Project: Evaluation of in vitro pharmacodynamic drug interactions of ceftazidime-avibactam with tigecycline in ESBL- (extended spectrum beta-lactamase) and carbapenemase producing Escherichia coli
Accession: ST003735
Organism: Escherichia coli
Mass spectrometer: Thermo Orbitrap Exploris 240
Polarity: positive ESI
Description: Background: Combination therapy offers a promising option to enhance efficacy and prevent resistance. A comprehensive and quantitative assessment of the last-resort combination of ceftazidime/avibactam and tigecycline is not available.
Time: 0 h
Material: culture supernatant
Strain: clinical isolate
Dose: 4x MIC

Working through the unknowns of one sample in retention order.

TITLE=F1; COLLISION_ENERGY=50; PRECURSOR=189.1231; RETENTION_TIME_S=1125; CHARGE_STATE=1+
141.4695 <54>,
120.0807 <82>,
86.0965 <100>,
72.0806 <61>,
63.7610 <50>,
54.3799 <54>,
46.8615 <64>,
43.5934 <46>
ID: Likely formula C8H16N2O3 ([M+H]+, ion C8H17N2O3+). Some main peaks are unassigned, so the spectrum may be mixed.

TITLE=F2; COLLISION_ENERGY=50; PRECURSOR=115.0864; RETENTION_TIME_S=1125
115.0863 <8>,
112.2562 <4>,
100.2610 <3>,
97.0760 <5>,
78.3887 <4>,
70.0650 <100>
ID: Losses from the precursor: CH3NO to 70.0650. Ion formula C5H11N2O+; adduct and structure open. Class: Carboxylic acids and derivatives. (p = 1.00).
Chance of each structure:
3-aminopiperidin-2-one, NC1CCCNC1=O as [M+H]+ (27%)
Ornithine, NCCCC(N)C(=O)O as [M+H-H2O]+ (27%)
prolinamide, NC(=O)C1CCCN1 as [M+H]+ (7%)
other (39%)

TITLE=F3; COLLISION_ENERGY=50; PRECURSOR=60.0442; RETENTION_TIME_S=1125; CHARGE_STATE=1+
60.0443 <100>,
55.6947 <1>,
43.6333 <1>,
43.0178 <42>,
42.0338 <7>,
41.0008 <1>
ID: Losses from the precursor: NH3 to 43.0178, H2O to 42.0338. [M+H]+ of C2H5NO; a weak lead is Acetamide, CC(N)=O or something close to it. (p = 0.51).
Chance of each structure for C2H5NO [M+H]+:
Acetamide, CC(N)=O (46%)
other (54%)
